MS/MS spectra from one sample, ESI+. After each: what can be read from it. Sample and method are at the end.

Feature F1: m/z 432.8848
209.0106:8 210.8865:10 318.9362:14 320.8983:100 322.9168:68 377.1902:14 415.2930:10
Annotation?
Reads as inorganic or metal-containing ion. A better scan would help confirm this. Confidence 0.72. Retention time: 7.5 min.

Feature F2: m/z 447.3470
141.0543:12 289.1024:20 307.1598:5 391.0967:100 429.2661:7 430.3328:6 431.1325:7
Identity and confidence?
Tentative composition C28H47O4+. Some main peaks are unassigned, so the spectrum may be mixed. Retention time: 7.6 min.

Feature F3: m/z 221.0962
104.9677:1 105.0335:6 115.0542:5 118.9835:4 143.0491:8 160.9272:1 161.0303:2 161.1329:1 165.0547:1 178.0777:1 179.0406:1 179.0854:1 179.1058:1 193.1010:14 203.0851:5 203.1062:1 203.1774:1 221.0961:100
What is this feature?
Precursor loses H2O to 203.0851, CO to 193.1010, C6H6 to 143.0491. Likely formula C16H12O ([M+H]+, ion C16H13O+). Confidence 0.89. Retention time: 7.2 min.
Possible structures for C16H12O [M+H]+ (probability): 2,5-diphenylfuran, c1ccc(-c2ccc(-c3ccccc3)o2)cc1, p=0.28; something else, p=0.72

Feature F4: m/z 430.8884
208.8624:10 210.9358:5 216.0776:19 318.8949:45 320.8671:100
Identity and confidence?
Reads as inorganic or metal-containing ion. A better scan would help confirm this. Confidence 0.78. Retention time: 7.8 min.

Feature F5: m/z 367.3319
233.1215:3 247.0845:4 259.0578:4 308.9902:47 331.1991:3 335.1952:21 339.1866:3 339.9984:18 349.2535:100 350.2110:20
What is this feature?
Ion formula C22H43N2O2+; adduct and structure open. A better scan would help confirm this. Some main peaks are unassigned, so the spectrum may be mixed. Retention time: 7.5 min.

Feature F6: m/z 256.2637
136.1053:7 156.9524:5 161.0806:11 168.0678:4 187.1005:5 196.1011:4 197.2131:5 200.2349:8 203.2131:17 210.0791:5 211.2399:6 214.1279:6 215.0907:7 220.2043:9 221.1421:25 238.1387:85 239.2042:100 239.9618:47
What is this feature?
Tentative composition C16H34NO+. Some main peaks are unassigned, so the spectrum may be mixed. Retention time: 7.1 min.

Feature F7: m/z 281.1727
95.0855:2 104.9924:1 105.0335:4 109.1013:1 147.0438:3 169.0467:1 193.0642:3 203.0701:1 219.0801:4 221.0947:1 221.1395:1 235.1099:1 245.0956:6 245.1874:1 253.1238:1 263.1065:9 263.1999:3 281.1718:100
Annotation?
Tentative composition C14H26NaO4+. This spectrum alone may not be enough to confirm it. Retention time: 7.7 min.

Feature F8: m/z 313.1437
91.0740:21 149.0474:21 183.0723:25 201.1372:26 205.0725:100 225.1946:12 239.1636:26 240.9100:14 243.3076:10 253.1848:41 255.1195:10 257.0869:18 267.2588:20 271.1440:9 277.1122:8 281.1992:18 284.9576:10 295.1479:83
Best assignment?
Ion formula C19H21O4+; adduct and structure open. A better scan would help confirm this. Some main peaks are unassigned, so the spectrum may be mixed. Retention time: 7.7 min.

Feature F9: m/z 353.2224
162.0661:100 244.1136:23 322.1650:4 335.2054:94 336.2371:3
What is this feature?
Tentative composition C22H29N2O2+. Some main peaks are unassigned, so the spectrum may be mixed. Retention time: 7.2 min.

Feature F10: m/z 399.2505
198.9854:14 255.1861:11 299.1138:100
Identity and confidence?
Tentative composition C18H40O7P+. Some main peaks are unassigned, so the spectrum may be mixed. Retention time: 7.5 min.

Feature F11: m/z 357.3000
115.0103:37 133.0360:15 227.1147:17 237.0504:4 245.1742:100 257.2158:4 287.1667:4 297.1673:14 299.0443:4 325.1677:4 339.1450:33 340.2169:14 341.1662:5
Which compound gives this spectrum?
Tentative composition C21H41O4+. Some main peaks are unassigned, so the spectrum may be mixed. Retention time: 7.2 min.

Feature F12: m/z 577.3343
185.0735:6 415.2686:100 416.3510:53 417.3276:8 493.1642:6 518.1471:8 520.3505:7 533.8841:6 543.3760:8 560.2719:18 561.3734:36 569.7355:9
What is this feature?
Likely formula C30H50O9 ([M+Na]+, ion C30H50NaO9+). A better scan would help confirm this. Confidence 0.91. Retention time: 7.8 min.
Possible structures for C30H50O9 [M+Na]+ (probability): CC(CCC(=O)OC1OC(CO)C(O)C(O)C1O)C1CCC2C3C(O)CC4CC(O)CCC4(C)C3CCC12C, p=0.06; deoxycholayl-24-galactoside, CC(CCC(=O)OC1OC(CO)C(O)C(O)C1O)C1CCC2C3CCC4CC(O)CCC4(C)C3CC(O)C12C, p=0.04; something else, p=0.90

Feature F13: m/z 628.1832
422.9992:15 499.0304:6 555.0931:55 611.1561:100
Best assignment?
Precursor loses NH3 to 611.1561. Candidate ion formulas, none certain: C28H37BrF2N3O6+ (93% of fragment height). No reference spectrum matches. Retention time: 7.3 min.

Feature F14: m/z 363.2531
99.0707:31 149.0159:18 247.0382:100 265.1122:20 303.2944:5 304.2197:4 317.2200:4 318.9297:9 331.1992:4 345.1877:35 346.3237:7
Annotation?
Tentative composition C22H35O4+. A better scan would help confirm this. Some main peaks are unassigned, so the spectrum may be mixed. Retention time: 7.0 min.

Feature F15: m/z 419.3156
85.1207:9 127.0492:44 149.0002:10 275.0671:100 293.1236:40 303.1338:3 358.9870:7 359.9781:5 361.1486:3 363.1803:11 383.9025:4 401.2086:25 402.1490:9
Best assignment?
Tentative composition C26H43O4+. A better scan would help confirm this. Some main peaks are unassigned, so the spectrum may be mixed. Retention time: 7.8 min.

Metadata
Source: Homo sapiens
MS platform: LTQ Orbitrap Velos
This injection: material: cultured lung cells, lipid extract; extract: MPLEx chloroform/methanol, organic phase (lipids); treatment: mock infection; strain: Calu-3; method: lipidomics LC-MS/MS, positive mode, C18 column, LTQ Orbitrap Velos; time: 12 h
Project: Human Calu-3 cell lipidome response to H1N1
